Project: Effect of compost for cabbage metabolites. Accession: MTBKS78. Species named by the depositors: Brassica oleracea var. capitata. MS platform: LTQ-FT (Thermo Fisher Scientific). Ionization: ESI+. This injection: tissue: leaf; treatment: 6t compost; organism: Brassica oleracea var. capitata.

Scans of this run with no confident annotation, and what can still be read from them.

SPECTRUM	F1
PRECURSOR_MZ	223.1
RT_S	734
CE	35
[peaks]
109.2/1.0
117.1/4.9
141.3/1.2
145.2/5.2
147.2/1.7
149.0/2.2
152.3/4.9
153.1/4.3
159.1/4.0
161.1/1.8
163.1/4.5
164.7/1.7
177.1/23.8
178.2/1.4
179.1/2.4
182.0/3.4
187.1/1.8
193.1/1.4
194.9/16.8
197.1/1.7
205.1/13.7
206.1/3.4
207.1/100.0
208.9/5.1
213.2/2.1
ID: Best ion formula, uncertain: C11H15N2O3+. This spectrum alone may not be enough to confirm it.

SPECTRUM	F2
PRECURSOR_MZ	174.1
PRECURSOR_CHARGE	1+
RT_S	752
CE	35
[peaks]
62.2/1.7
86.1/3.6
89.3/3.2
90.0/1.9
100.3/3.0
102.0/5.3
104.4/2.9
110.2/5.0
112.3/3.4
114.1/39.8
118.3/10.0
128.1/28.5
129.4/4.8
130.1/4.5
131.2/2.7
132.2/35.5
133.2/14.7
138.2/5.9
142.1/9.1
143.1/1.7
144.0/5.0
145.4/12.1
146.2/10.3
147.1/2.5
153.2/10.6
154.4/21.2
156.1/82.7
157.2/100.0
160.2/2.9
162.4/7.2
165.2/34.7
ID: Best ion formula, uncertain: C9H20NS+. This spectrum alone may not be enough to confirm it.

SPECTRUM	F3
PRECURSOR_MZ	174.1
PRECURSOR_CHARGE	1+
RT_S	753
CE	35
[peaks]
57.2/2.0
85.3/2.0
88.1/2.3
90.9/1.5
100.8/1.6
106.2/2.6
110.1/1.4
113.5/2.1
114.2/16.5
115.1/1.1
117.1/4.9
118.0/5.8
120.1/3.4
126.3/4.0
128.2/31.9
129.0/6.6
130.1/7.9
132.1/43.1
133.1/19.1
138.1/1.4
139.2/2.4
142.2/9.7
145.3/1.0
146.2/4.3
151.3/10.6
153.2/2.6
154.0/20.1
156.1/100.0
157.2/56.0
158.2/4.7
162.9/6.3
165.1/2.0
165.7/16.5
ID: Best ion formula, uncertain: C9H20NS+. This spectrum alone may not be enough to confirm it.

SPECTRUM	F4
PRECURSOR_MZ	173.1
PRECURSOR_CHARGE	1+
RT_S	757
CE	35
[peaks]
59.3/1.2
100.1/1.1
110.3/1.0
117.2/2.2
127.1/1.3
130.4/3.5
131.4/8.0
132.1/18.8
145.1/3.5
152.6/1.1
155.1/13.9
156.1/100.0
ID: Best ion formula, uncertain: C8H17N2O2+. This spectrum alone may not be enough to confirm it.

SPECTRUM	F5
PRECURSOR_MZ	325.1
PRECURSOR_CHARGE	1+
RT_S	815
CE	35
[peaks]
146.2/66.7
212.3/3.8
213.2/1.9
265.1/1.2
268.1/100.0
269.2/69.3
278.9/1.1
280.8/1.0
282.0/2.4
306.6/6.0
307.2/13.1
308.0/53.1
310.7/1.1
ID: Best ion formula, uncertain: C15H21N2O6+. This spectrum alone may not be enough to confirm it.

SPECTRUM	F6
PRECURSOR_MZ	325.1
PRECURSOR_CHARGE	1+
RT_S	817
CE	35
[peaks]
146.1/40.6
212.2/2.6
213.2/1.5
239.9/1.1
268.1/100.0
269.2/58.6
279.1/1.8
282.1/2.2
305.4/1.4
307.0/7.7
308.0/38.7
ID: Best ion formula, uncertain: C15H21N2O6+. This spectrum alone may not be enough to confirm it.

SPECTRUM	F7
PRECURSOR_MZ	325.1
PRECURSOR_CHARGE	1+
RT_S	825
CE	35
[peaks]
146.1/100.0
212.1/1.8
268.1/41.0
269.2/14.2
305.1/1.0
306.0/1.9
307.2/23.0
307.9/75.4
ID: Best ion formula, uncertain: C15H21N2O6+. This spectrum alone may not be enough to confirm it.

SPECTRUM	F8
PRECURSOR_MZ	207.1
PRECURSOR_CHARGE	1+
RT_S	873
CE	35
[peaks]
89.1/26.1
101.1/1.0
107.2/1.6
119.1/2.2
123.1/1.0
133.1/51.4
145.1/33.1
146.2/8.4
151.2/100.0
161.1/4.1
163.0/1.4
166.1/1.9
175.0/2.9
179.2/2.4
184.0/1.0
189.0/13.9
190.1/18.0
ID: Best ion formula, uncertain: C11H15N2O2+. This spectrum alone may not be enough to confirm it.

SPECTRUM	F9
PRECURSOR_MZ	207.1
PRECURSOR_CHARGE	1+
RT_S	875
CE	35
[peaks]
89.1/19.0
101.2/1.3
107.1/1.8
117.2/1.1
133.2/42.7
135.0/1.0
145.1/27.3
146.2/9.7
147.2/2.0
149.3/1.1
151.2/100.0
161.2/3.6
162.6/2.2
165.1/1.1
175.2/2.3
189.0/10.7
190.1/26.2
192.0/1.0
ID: Best ion formula, uncertain: C11H15N2O2+. This spectrum alone may not be enough to confirm it.

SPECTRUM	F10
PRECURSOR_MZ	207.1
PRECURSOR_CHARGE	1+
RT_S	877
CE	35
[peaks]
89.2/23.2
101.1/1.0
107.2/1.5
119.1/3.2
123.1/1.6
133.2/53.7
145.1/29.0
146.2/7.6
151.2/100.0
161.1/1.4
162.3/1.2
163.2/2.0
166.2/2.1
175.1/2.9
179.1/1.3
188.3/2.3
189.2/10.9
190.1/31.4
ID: Best ion formula, uncertain: C11H15N2O2+. This spectrum alone may not be enough to confirm it.

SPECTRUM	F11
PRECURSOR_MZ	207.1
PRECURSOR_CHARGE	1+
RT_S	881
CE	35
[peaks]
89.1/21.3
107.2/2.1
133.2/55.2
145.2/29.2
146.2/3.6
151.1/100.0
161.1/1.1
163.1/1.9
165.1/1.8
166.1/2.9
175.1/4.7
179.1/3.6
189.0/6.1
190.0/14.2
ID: Best ion formula, uncertain: C11H15N2O2+. This spectrum alone may not be enough to confirm it.

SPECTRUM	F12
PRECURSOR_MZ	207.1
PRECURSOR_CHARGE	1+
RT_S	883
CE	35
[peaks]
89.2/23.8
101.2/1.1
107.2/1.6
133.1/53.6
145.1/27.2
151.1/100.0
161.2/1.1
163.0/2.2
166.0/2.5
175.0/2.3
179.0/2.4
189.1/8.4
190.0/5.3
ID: Best ion formula, uncertain: C11H15N2O2+. This spectrum alone may not be enough to confirm it.

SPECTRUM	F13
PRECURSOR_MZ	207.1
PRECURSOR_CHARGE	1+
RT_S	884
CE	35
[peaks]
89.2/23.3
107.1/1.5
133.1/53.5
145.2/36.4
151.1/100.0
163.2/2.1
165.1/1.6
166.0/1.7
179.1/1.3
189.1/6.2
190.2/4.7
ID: Best ion formula, uncertain: C11H15N2O2+. This spectrum alone may not be enough to confirm it.

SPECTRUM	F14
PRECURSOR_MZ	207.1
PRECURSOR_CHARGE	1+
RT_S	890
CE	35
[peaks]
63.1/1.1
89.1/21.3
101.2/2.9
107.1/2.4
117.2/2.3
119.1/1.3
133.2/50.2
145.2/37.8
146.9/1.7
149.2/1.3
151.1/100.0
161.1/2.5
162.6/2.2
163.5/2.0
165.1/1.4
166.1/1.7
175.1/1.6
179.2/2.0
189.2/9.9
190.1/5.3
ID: Best ion formula, uncertain: C11H15N2O2+. This spectrum alone may not be enough to confirm it.

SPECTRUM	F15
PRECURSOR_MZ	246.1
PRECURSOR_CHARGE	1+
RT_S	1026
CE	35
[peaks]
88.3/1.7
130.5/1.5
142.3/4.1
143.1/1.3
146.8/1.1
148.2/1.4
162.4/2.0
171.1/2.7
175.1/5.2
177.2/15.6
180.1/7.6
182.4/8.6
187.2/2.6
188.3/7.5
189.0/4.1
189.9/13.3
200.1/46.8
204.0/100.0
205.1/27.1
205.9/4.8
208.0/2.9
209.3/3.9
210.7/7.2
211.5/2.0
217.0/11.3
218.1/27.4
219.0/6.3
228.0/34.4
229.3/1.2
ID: Best ion formula, uncertain: C13H16N3O2+. This spectrum alone may not be enough to confirm it.

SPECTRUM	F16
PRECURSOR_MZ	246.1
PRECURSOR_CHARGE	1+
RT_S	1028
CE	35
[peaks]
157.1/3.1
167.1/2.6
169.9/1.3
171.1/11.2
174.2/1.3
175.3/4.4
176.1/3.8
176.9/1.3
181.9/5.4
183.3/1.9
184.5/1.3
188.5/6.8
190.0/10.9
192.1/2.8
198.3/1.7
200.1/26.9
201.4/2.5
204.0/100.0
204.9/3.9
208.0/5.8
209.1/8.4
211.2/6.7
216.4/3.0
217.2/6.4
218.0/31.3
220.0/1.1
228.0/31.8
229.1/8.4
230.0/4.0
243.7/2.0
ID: Best ion formula, uncertain: C13H16N3O2+. This spectrum alone may not be enough to confirm it.
